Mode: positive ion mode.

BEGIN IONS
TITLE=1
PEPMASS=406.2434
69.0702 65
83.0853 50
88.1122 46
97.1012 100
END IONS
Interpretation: Tentative composition C19H36NO8+. A better scan would help confirm this. The spectrum may be mixed. Observed at 16.6 min. Energy setting: 30.
Peak assignments: 69.0702 = C5H9+; 83.0853 = C6H11+; 97.1012 = C7H13+

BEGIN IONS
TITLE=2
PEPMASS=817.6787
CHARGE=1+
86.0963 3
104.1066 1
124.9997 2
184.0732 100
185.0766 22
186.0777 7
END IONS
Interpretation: Tentative composition C46H94N2O7P+. Another ion of the same compound would help confirm this. Observed at 16.6 min. Energy setting: 30.
Peak assignments: 184.0732 = C5H15NO4P+

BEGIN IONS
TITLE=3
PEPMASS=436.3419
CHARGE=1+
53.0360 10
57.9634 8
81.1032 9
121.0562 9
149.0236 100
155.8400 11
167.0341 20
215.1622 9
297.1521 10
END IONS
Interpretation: Tentative composition C26H46NO4+. Observed at 16.6 min. Energy setting: 30.
Ranked candidates for C26H42O4 [M+NH4]+: Dinonyl phthalate, CCCCCCCCCOC(=O)c1ccccc1C(=O)OCCCCCCCCC (16%); bis(2-ethylheptyl) benzene-1,2-dicarboxylate, CCCCCC(CC)COC(=O)c1ccccc1C(=O)OCC(CC)CCCCC (5%); Octyl decyl phthalate, CCCCCCCCCCOC(=O)c1ccccc1C(=O)OCCCCCCCC (4%); 2-octadecoxycarbonylbenzoic acid, CCCCCCCCCCCCCCCCCCOC(=O)c1ccccc1C(=O)O (4%); none of these (71%)
Peak assignments: 149.0236 = C8H5O3+; 167.0341 = C8H7O4+

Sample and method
Species: Caenorhabditis elegans
Acquired on: Thermo Orbitrap ID-X Tribrid
Method: positive mode lipidomics, C18
Genotype: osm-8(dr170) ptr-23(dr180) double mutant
Material: whole worms (day 1 adults)
Time: day 1 adult
Medium: NGM plates with OP50, 51 mM NaCl
This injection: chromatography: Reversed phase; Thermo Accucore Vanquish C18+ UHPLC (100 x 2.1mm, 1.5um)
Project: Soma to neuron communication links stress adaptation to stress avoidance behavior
